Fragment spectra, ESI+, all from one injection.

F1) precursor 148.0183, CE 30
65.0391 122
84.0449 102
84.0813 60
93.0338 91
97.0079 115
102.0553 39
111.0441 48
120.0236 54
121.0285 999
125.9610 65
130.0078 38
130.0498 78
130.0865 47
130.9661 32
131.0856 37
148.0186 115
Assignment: Small ions: 84.0449 C4H6NO+, 65.0391 C5H5+. The spectrum may be mixed. Retention time: 326 s.

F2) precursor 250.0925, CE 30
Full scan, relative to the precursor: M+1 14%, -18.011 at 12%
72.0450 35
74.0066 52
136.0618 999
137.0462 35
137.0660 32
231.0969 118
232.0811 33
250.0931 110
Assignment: Ion formula C10H12N5O3+; adduct and structure open. Retention time: 335 s.
Candidates, with the chance of each: Adenosine, Nc1ncnc2c1ncn2C1OC(CO)C(O)C1O as [M+H-H2O]+ 30%; Nc1ncnc2c1ncn2C1OC(CO)=CC1O as [M+H]+ 7%; 5-(6-aminopurin-9-yl)-3-hydroxyoxolane-2-carbaldehyde, Nc1ncnc2c1ncn2C1CC(O)C(C=O)O1 as [M+H]+ 5%; not listed 58%
Peak formulas, by exact mass: 136.0618 C5H6N5+; 250.0931 C10H12N5O3+ precursor

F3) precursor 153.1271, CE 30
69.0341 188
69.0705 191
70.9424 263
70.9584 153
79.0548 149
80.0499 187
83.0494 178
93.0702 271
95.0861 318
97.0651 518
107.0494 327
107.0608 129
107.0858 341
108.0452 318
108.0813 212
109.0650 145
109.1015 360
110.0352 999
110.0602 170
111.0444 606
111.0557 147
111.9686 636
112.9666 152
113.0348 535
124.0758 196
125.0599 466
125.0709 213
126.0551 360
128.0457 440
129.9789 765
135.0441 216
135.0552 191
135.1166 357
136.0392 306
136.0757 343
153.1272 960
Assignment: Ion formula C10H17O+; adduct and structure open. The spectrum may be mixed. Retention time: 341 s.

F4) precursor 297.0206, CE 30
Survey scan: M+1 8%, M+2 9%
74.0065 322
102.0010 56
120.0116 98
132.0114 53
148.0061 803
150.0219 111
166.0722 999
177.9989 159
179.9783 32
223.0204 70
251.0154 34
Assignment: Tentatively O=CNC(CSSCC(NC=O)C(=O)O)C(=O)O (C8H12N2O6S2, [M+H]+). Retention time: 330 s.
Candidates for C8H12N2O6S2 [M+H]+, with the chance of each: O=CNC(CSSCC(NC=O)C(=O)O)C(=O)O 53%; not listed 47%
Peak formulas, by exact mass: 74.0065 C2H4NS+; 102.0010 C3H4NOS+; 120.0116 C3H6NO2S+; 132.0114 C4H6NO2S+; 148.0061 C4H6NO3S+; 150.0219 C4H8NO3S+; 166.0722 C5H12NO5+; 177.9989 C5H8NO2S2+; 223.0204 C6H11N2O3S2+

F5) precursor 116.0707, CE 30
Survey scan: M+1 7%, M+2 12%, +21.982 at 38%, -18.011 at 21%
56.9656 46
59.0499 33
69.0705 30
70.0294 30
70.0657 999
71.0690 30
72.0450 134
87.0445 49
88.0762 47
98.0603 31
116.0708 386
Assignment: [M+H]+ of C5H9NO2, probably Proline, O=C(O)C1CCCN1. Retention time: 337 s.
Candidates for C5H9NO2 [M+H]+, with the chance of each: Proline, O=C(O)C1CCCN1 81%; not listed 19%
Peak formulas, by exact mass: 70.0657 C4H8N+ pyrrolinium (proline/pyrrolidine immonium); 72.0450 C3H6NO+; 87.0445 C4H7O2+; 88.0762 C4H10NO+; 116.0708 C5H10NO2+ precursor

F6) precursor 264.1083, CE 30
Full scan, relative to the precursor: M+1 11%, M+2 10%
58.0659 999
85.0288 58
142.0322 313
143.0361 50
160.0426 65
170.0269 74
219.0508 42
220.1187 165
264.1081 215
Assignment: Tentative composition C11H14N5O3+. This ion alone may not settle the call. Retention time: 335 s.
Peak formulas, by exact mass: 58.0659 C3H8N+; 85.0288 C4H5O2+; 219.0508 C9H7N4O3+; 264.1081 C11H14N5O3+ precursor

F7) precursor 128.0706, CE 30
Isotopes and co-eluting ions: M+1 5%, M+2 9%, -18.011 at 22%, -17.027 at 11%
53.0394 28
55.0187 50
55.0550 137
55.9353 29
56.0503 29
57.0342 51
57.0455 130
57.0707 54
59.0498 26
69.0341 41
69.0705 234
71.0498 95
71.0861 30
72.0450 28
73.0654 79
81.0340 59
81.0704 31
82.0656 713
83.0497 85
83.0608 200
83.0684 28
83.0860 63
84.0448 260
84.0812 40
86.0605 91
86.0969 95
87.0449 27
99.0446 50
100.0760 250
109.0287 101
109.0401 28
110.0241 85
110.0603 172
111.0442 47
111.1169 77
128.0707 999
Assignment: Tentative composition C6H10NO2+. Retention time: 332 s.
Peak formulas, by exact mass: 55.0187 C3H3O+; 55.0550 C4H7+; 56.0503 C3H6N+; 57.0342 C3H5O+; 57.0707 C4H9+; 69.0341 C4H5O+; 69.0705 C5H9+; 71.0498 C4H7O+; 73.0654 C4H9O+; 81.0340 C5H5O+; 82.0656 C5H8N+; 83.0497 C5H7O+; 84.0448 C4H6NO+; 84.0812 C5H10N+; 86.0605 C4H8NO+; 99.0446 C5H7O2+; 100.0760 C5H10NO+; 110.0603 C6H8NO+; 111.0442 C6H7O2+; 128.0707 C6H10NO2+ precursor

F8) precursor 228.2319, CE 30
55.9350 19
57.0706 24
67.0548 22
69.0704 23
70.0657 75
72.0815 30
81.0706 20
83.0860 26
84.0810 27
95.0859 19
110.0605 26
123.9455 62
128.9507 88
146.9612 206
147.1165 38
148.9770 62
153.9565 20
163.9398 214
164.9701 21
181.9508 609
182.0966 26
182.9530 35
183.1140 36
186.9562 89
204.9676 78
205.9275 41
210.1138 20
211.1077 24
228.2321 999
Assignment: Tentative composition C14H30NO+. The call may need more than this one scan. The spectrum may be mixed. Retention time: 324 s.

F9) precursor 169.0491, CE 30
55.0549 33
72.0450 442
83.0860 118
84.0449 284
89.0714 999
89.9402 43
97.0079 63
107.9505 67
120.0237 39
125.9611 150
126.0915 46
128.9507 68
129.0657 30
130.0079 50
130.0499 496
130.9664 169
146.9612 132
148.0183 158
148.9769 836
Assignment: Tentative composition C8H9O4+. This ion alone may not settle the call. Much of the strong signal is not assigned to this ion. The spectrum may be mixed. Retention time: 327 s.

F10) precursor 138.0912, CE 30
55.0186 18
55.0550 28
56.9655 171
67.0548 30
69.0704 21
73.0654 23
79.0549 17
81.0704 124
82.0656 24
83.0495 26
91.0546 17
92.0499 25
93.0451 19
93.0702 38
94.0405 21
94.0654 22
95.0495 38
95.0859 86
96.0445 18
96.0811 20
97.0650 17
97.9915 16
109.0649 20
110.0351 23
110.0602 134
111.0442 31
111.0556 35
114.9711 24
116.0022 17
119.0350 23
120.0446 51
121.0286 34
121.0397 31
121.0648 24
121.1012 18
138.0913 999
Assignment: Ion formula C8H12NO+; adduct and structure open. The spectrum may be mixed. Retention time: 341 s.
Candidates for C8H11NO [M+H]+, with the chance of each: Tyramine, NCCc1ccc(O)cc1 8%; 4-Methoxybenzylamine, COc1ccc(CN)cc1 3%; not listed 89%
Peak formulas, by exact mass: 55.0186 C3H3O+; 55.0550 C4H7+; 67.0548 C5H7+; 69.0704 C5H9+; 73.0654 C4H9O+; 79.0549 C6H7+; 81.0704 C6H9+; 82.0656 C5H8N+; 83.0495 C5H7O+; 91.0546 C7H7+; 92.0499 C6H6N+; 93.0702 C7H9+; 94.0654 C6H8N+; 95.0495 C6H7O+; 95.0859 C7H11+; 96.0445 C5H6NO+; 96.0811 C6H10N+; 97.0650 C6H9O+; 109.0649 C7H9O+; 110.0602 C6H8NO+; 121.0648 C8H9O+; 138.0913 C8H12NO+ precursor

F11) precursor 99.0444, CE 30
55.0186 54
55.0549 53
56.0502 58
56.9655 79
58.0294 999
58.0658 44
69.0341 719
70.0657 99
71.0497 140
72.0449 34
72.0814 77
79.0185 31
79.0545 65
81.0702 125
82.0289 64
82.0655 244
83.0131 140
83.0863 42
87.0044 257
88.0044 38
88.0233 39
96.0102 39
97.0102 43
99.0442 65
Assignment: Losses from the precursor: CH2O to 69.0341. Small ions: 83.0131 C4H3O2+, 71.0497 C4H7O+, 69.0341 C4H5O+. The spectrum may be mixed. Retention time: 325 s.

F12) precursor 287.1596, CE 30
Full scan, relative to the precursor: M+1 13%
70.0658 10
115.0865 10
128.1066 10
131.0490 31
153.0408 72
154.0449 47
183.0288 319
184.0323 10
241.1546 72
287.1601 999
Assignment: Tentative composition C13H23N2O5+. This ion alone may not settle the call. Retention time: 332 s.

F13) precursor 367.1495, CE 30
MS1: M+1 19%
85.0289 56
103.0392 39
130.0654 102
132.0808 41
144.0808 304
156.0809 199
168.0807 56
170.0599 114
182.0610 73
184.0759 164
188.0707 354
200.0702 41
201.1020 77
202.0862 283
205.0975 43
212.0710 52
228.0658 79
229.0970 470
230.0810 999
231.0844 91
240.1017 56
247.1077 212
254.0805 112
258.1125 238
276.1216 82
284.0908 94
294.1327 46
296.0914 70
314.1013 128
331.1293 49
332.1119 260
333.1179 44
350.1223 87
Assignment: Likely 1-beta-D-Glucopyranosyl-L-tryptophan, NC(Cc1cn(C2OC(CO)C(O)C(O)C2O)c2ccccc12)C(=O)O or a close isomer (C17H22N2O7, [M+H]+). Retention time: 335 s.
Candidates for C17H22N2O7 [M+H]+, with the chance of each: Tryptophan 2-C-mannoside, NC(Cc1c(C2OC(CO)C(O)C(O)C2O)[nH]c2ccccc12)C(=O)O 30%; O=C(O)C1Cc2c([nH]c3ccccc23)C(C(O)C(O)C(O)C(O)CO)N1 12%; 1-beta-D-Glucopyranosyl-L-tryptophan, NC(Cc1cn(C2OC(CO)C(O)C(O)C2O)c2ccccc12)C(=O)O 10%; not listed 48%
Peak formulas, by exact mass: 85.0289 C4H5O2+; 130.0654 C9H8N+; 132.0808 C9H10N+; 144.0808 C10H10N+; 156.0809 C11H10N+; 168.0807 C12H10N+; 170.0599 C11H8NO+; 182.0610 C12H8NO+; 184.0759 C12H10NO+; 188.0707 C11H10NO2+; 200.0702 C12H10NO2+; 201.1020 C12H13N2O+; 202.0862 C12H12NO2+; 205.0975 C11H13N2O2+; 229.0970 C13H13N2O2+; 230.0810 C13H12NO3+; 240.1017 C15H14NO2+; 247.1077 C13H15N2O3+; 258.1125 C15H16NO3+; 296.0914 C17H14NO4+; 331.1293 C17H19N2O5+

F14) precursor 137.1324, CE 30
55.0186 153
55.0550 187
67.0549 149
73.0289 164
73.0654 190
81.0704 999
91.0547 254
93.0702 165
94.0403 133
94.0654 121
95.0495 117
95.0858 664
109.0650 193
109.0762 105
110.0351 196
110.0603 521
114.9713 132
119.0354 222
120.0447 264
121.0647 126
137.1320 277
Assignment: Ion formula C10H17+; adduct and structure open. The spectrum may be mixed. Retention time: 338 s.

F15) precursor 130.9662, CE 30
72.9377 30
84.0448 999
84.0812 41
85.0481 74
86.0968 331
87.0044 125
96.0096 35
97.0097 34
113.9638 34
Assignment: Unassigned. The spectrum may be mixed. Retention time: 339 s.

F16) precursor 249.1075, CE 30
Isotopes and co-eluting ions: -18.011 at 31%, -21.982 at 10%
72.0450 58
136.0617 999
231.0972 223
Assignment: Likely formula C9H16N2O6 ([M+H]+, ion C9H17N2O6+). A better scan would help confirm this. Retention time: 340 s.
Peak formulas, by exact mass: 72.0450 C3H6NO+; 136.0617 C4H10NO4+; 231.0972 C9H15N2O5+

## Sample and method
Organism or sample type: Mus musculus
Mass spectrometer: Thermo Q Exactive Orbitrap
Study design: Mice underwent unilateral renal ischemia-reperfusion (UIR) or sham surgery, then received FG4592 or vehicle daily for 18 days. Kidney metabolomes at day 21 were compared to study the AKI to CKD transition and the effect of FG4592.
Treatment: unilateral ischemia-reperfusion (UIR)
Time: day 21 after surgery
Material: kidney
Method: positive mode
Strain: C57BL/6
Study: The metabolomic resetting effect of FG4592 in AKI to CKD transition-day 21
